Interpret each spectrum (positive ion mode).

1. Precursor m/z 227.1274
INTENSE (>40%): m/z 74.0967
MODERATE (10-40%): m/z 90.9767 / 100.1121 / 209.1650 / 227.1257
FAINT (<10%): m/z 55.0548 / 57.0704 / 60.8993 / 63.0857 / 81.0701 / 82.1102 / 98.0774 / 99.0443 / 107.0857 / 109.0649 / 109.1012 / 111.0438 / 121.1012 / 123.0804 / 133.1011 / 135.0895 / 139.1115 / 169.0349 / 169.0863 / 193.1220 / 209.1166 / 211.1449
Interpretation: Ion formula C12H19O4+; adduct and structure open. A better scan would help confirm this. Some main peaks are unassigned, so the spectrum may be mixed. RT 72 s.

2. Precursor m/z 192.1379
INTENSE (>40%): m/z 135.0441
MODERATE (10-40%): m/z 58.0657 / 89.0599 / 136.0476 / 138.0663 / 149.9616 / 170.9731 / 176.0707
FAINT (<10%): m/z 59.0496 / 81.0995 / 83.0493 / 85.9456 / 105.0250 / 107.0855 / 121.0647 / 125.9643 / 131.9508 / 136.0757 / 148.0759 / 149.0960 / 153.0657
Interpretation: Low-mass fragments fit 149.0960 C10H13O+, 136.0757 C8H10NO+, 121.0647 C8H9O+, 107.0855 C8H11+, 59.0496 C3H7O+, 58.0657 C3H8N+. RT 135 s.

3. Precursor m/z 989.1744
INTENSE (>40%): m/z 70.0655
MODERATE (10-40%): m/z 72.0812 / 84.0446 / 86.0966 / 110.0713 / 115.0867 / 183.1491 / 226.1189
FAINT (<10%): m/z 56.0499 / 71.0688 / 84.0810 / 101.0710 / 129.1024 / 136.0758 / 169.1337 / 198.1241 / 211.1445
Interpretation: Low-mass fragments fit 169.1337 C9H17N2O+, 115.0867 C5H11N2O+, 110.0713 C5H8N3+, 101.0710 C4H9N2O+, 86.0966 C5H12N+, 84.0810 C5H10N+, 84.0446 C4H6NO+, 72.0812 C4H10N+, 70.0655 C4H8N+. RT 274 s.

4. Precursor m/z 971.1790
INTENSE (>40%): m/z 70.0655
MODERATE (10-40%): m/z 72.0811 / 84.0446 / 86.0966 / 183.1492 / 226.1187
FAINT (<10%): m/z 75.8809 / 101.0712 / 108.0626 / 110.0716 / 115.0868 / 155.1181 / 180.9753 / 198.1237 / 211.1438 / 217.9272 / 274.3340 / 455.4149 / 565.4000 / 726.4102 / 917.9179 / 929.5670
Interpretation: Low-mass fragments fit 155.1181 C8H15N2O+, 115.0868 C5H11N2O+, 110.0716 C5H8N3+, 101.0712 C4H9N2O+, 86.0966 C5H12N+, 84.0446 C4H6NO+, 72.0811 C4H10N+, 70.0655 C4H8N+. RT 275 s.

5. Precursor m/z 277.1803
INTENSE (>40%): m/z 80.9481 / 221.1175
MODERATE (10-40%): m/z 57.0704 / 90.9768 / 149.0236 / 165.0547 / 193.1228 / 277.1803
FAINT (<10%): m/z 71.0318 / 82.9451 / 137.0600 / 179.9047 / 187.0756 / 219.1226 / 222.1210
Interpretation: Ion formula C17H25O3+; adduct and structure open. A better scan would help confirm this. RT 307 s.
Fragment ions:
- 277.1803: C17H25O3+ (precursor)
- 221.1175: C13H17O3+
- 193.1228: C12H17O2+
- 165.0547: C9H9O3+
- 149.0236: C8H5O3+
- 137.0600: C8H9O2+
- 57.0704: C4H9+

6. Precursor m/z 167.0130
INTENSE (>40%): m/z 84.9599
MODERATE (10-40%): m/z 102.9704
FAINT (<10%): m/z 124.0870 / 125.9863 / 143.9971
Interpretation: Likely inorganic or metal-containing ion. RT 372 s.

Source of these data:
Species: Homo sapiens
Instrument: Q Exactive
Run details: material: human milk
Accession: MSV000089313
